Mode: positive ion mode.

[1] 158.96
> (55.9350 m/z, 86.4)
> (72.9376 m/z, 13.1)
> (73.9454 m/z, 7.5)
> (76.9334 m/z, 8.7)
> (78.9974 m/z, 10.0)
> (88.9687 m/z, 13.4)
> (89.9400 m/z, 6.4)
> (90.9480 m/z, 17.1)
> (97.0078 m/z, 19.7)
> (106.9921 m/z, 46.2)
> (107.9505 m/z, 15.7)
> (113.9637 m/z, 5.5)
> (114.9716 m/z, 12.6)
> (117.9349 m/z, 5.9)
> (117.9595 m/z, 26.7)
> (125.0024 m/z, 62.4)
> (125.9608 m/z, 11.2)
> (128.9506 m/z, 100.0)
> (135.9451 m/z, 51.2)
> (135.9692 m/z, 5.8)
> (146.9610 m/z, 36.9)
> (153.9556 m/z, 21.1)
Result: Likely inorganic or metal-containing ion. Elutes at 3.6 min.

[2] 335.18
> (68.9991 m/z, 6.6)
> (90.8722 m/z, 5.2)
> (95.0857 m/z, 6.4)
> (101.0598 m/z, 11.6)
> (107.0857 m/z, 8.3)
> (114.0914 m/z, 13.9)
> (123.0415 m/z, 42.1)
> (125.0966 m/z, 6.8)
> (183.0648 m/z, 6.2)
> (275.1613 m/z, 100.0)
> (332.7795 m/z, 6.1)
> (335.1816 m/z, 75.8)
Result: By mass alone: 125.0966 C8H13O+, 114.0914 C6H12NO+, 107.0857 C8H11+, 101.0598 C5H9O2+, 95.0857 C7H11+. Elutes at 3.6 min.

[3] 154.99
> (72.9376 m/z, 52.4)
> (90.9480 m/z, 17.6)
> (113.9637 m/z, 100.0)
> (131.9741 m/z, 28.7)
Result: Likely inorganic or metal-containing ion. Elutes at 3.6 min.

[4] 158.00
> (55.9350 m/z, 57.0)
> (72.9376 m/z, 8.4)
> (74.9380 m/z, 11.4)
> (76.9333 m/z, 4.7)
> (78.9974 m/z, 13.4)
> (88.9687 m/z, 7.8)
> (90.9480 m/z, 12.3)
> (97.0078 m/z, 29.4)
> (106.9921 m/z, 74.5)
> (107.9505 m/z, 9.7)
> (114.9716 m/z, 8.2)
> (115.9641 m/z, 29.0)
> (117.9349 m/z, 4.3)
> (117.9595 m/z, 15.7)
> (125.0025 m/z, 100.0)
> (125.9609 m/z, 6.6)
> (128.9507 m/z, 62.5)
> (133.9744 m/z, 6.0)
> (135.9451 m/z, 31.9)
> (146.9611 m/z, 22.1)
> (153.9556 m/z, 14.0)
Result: Likely inorganic or metal-containing ion. Elutes at 3.6 min.

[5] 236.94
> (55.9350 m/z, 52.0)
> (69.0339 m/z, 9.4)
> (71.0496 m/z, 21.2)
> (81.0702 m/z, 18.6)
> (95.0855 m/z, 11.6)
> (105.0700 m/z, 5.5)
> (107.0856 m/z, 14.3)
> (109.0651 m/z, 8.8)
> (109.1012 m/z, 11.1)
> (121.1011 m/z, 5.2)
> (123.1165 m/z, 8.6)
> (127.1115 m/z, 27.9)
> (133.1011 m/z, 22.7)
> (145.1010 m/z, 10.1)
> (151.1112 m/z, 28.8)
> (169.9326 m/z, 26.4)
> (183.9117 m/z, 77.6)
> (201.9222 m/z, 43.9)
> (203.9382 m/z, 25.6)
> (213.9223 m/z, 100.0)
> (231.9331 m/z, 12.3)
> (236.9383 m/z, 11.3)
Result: Likely inorganic or metal-containing ion. Elutes at 3.6 min.

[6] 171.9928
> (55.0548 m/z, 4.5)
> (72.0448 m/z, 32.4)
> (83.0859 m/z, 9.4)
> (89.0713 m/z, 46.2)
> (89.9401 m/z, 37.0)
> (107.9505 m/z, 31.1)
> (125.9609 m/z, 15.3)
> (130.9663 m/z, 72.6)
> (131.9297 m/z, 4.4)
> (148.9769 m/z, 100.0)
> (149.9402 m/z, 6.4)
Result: Likely inorganic or metal-containing ion. Elutes at 3.6 min.

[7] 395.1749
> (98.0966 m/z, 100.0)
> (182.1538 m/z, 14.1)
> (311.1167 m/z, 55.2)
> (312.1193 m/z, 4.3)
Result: By mass alone: 98.0966 C6H12N+. Elutes at 3.6 min.

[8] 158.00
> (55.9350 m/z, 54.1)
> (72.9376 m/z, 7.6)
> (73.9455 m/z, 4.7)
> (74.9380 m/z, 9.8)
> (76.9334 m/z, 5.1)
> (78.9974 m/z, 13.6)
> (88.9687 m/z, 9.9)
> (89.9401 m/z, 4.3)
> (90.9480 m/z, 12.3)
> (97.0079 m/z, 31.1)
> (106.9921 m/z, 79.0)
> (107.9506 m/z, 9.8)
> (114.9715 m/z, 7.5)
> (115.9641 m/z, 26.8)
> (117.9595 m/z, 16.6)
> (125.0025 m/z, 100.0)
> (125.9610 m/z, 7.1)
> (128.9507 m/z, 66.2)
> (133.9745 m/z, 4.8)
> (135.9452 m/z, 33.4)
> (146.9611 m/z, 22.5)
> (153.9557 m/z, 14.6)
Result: Likely inorganic or metal-containing ion. Elutes at 3.7 min.

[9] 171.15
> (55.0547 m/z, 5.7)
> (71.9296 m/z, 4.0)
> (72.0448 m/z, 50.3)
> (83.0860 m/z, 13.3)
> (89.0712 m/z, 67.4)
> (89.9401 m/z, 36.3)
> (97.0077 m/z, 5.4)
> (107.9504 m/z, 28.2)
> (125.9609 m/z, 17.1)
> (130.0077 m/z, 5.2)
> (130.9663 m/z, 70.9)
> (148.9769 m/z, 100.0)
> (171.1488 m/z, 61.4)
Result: By mass alone: 89.0712 C3H9N2O+, 83.0860 C6H11+, 72.0448 C3H6NO+, 55.0547 C4H7+. Elutes at 3.6 min.

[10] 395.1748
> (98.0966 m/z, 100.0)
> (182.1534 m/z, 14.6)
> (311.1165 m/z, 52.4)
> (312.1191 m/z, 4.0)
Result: By mass alone: 98.0966 C6H12N+. Elutes at 3.7 min.

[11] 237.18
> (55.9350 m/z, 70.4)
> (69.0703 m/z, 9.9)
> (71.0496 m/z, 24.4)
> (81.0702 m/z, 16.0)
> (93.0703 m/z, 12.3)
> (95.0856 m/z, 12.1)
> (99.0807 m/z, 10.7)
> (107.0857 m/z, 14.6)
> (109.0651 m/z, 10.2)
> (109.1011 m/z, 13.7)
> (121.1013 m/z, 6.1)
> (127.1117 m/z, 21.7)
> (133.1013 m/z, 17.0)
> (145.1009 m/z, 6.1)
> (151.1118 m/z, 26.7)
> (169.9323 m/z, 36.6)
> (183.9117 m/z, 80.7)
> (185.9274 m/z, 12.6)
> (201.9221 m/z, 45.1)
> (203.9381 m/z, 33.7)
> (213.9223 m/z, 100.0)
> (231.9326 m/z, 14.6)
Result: Unassigned. Elutes at 3.6 min.

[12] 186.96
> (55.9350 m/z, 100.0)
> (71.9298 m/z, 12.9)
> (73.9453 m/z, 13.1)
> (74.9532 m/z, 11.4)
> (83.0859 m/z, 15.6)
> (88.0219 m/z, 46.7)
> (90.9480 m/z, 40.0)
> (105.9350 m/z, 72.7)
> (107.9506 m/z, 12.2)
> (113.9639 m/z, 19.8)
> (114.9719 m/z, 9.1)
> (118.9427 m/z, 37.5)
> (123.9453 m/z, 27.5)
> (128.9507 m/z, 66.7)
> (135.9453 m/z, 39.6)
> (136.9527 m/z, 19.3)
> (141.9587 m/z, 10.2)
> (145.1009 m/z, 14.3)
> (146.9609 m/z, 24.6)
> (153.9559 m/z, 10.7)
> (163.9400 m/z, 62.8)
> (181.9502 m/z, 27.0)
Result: Likely inorganic or metal-containing ion. Elutes at 3.7 min.

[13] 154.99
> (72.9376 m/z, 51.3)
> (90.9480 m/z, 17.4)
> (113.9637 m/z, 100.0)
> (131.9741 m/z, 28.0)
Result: Likely inorganic or metal-containing ion. Elutes at 3.6 min.

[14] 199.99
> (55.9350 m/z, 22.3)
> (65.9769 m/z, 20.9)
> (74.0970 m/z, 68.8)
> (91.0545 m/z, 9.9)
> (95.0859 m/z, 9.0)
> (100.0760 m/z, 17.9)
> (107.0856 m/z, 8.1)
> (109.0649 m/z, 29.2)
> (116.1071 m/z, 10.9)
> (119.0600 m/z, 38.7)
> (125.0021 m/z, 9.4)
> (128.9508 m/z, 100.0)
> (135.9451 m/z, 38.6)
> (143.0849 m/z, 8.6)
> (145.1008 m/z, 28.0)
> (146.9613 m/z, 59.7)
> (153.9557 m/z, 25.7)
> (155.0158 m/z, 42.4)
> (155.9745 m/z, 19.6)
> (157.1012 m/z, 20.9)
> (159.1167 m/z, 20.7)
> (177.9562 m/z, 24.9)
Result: Reads as iron adduct ion (FeC4H13O3Cl+). Elutes at 3.6 min.

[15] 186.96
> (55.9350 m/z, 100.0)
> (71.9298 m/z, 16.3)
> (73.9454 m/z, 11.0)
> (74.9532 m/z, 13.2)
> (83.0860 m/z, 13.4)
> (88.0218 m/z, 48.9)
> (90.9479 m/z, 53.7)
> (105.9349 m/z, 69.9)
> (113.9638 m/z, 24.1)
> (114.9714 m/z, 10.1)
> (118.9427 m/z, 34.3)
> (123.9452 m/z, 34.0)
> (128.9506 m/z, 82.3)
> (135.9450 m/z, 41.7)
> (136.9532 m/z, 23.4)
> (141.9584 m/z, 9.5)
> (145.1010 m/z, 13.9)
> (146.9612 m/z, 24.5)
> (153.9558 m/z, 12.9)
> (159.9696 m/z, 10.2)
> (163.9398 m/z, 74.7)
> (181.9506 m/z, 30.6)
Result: Likely inorganic or metal-containing ion. Elutes at 3.6 min.

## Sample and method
Organism or sample type: Euphorbiaceae
Acquired on: Q-Exactive Plus
Preparation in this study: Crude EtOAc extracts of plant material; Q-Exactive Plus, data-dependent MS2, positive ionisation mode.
Method: Q-Exactive Plus, ddMS2, positive mode
Extract: ethyl acetate
Material: plant crude extract
Setting: New Caledonia
Dataset: New Caledonian Euphorbiaceae part1
